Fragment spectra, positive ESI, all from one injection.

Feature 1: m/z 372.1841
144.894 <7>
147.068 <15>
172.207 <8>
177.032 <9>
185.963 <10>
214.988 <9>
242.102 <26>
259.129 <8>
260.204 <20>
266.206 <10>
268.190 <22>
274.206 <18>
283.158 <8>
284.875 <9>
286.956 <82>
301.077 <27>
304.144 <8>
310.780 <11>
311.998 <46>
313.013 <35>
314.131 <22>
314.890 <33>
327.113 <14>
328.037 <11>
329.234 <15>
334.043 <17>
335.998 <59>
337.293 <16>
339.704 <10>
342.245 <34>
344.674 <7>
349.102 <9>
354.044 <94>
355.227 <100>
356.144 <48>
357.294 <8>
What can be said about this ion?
Precursor loses H3PO4 to 274.206. Fragments with one fitting formula: 172.207 C11H26N+. No formula scored well. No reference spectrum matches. Retention time: 3.3 min.

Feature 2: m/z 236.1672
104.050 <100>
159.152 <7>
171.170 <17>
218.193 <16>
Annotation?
Fragments with one fitting formula: 104.050 C7H6N+. Ranked ion formulas (unconfirmed): C11H26NO2S+ 0.08. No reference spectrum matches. Retention time: 3.5 min.

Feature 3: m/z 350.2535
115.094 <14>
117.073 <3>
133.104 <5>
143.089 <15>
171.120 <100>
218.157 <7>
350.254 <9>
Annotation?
Ranked ion formulas (unconfirmed): C21H36NOS+ 0.44. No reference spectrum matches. Retention time: 4.8 min.

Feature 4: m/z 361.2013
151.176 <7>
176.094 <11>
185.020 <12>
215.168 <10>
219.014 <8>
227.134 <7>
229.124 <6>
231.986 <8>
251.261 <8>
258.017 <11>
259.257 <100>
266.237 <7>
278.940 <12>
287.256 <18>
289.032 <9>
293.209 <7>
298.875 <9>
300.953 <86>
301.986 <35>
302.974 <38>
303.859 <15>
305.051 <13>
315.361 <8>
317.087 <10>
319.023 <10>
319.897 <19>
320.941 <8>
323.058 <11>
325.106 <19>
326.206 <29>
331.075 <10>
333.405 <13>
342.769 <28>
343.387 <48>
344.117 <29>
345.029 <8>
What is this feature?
Ion formula probably C21H29O5+. Retention time: 4.9 min.

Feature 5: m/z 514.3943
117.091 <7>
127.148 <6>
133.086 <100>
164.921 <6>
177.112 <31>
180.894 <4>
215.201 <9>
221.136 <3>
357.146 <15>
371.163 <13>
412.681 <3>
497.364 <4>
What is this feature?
Tentatively CCCCCCCCCOCCOCCOCCOCCOCCOCCOCCOCCO (C25H52O9, [M+NH4]+). Likely class: Organooxygen compounds. Retention time: 5.2 min.
Peak assignments: 215.201: C13H27O2+; 177.112: C8H17O4+; 133.086: C6H13O3+; 127.148: C9H19+; 117.091: C6H13O2+
Ranked candidates for C25H52O9 [M+NH4]+: CCCCCCCCCOCCOCCOCCOCCOCCOCCOCCOCCO, p=53%; other, p=47%

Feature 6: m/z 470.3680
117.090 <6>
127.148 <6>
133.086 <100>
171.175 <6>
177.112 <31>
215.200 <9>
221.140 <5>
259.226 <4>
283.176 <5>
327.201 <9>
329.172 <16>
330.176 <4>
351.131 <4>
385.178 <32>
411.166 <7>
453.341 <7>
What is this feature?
Tentatively CCCCCCCCCOCCOCCOCCOCCOCCOCCOCCO (C23H48O8, [M+NH4]+). Retention time: 5.3 min.
Peak assignments: 453.341: C23H49O8+ (NH3 lost); 327.201: C14H31O8+ (C9H21N lost); 283.176: C12H27O7+ (C11H25NO lost); 221.140: C10H21O5+; 215.200: C13H27O2+; 177.112: C8H17O4+; 171.175: C11H23O+; 133.086: C6H13O3+; 127.148: C9H19+; 117.090: C6H13O2+
Ranked candidates for C23H48O8 [M+NH4]+: CCCCCCCCCOCCOCCOCCOCCOCCOCCOCCO, p=51%; other, p=49%

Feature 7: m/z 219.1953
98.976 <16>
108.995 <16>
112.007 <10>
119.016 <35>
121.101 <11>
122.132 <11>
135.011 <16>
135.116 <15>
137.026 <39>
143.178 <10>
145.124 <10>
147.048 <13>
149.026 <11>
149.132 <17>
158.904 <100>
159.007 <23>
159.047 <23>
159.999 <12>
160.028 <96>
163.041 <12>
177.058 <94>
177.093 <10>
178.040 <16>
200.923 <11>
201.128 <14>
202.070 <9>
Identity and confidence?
Fragments with one fitting formula: 145.124 C8H17O2+. No formula scored well. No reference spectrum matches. Retention time: 5.4 min.

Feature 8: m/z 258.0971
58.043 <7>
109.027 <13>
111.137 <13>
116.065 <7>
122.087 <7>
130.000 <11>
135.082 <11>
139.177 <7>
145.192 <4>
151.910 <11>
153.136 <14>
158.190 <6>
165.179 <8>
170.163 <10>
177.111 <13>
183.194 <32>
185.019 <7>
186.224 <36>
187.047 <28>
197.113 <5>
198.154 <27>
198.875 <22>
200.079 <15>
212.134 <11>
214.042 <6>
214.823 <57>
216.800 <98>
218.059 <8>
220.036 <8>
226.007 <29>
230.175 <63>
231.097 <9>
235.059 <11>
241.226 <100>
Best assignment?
No formula scored well. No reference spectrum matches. Retention time: 5.9 min.

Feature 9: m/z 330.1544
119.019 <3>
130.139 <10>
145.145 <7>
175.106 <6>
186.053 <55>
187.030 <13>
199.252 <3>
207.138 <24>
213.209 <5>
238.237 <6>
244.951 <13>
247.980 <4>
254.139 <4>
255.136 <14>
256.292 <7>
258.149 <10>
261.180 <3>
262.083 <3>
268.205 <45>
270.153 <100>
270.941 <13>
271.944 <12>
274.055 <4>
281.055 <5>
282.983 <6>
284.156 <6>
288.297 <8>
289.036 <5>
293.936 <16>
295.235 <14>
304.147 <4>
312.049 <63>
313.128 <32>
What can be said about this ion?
Precursor loses NH3 to 313.128. Fragments with one fitting formula: 145.145 C6H17N4+. No formula scored well. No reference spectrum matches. Retention time: 6.2 min.

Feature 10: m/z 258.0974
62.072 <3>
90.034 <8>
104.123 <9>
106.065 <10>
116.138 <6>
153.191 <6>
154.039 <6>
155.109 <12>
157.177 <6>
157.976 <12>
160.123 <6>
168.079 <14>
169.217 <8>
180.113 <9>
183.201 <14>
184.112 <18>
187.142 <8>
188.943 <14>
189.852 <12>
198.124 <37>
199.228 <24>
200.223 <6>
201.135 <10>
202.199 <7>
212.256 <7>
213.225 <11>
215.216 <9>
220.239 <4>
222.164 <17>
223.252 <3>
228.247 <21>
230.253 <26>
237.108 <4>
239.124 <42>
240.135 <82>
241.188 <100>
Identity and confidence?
Fragments with one fitting formula: 106.065 C7H8N+, 90.034 C6H4N+. No formula scored well. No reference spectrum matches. Retention time: 7.9 min.

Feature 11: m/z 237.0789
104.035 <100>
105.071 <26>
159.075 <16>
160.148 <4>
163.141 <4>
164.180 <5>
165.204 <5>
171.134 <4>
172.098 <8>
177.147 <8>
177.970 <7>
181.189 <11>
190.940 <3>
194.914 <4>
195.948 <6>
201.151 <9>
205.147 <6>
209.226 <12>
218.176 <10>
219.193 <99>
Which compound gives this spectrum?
Fragments with one fitting formula: 105.071 C8H9+. No formula scored well. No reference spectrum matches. Retention time: 9.4 min.

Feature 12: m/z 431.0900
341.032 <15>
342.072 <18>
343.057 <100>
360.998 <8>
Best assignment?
Ranked ion formulas (unconfirmed): C21H20O8P+ 0.13. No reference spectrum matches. Retention time: 9.4 min.

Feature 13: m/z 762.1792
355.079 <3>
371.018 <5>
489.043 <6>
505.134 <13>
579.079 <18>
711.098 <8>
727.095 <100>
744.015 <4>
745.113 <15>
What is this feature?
Reads as siloxane background ion. A better scan would help confirm this. Retention time: 15.0 min.

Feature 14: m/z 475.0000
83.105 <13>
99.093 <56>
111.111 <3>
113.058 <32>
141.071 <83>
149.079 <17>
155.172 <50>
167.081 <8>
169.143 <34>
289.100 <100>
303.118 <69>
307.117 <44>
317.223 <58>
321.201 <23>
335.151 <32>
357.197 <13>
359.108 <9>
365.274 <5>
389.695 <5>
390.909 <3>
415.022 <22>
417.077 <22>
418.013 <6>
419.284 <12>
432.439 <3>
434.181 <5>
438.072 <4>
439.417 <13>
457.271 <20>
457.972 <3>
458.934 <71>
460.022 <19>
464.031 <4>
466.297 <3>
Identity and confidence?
Fragments with one fitting formula: 141.071 C11H9+, 99.093 C5H11N2+. No formula scored well. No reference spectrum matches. Retention time: 17.4 min.

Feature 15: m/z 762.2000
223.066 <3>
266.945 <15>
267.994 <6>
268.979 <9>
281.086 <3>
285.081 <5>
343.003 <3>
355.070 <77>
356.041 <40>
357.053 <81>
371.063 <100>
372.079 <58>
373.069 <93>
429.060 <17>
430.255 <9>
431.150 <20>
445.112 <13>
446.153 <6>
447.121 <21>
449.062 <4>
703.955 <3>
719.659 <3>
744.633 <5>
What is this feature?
Reads as siloxane background ion. A better scan would help confirm this. Retention time: 18.0 min.

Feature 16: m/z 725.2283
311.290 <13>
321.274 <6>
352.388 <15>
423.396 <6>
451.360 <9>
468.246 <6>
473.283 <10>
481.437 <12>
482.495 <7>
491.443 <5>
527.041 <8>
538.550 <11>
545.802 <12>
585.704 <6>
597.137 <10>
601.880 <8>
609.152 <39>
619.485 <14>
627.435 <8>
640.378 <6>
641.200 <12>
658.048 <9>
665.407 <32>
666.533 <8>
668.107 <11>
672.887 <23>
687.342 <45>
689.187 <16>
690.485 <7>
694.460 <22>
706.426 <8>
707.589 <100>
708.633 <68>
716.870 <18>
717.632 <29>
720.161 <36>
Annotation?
Ion formula probably C33H41O18+. Some main peaks are unassigned, so the spectrum may be mixed. Retention time: 21.8 min.

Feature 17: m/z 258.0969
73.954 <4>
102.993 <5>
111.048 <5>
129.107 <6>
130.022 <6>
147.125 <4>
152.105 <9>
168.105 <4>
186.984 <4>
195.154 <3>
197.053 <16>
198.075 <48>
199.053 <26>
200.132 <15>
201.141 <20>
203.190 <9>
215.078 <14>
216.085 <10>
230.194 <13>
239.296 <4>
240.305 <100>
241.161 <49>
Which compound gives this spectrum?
Precursor loses C2H2O to 216.085, C2H4O2 to 198.075. No formula scored well. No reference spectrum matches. Retention time: 28.4 min.

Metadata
MS platform: LTQ Velos ETD
Run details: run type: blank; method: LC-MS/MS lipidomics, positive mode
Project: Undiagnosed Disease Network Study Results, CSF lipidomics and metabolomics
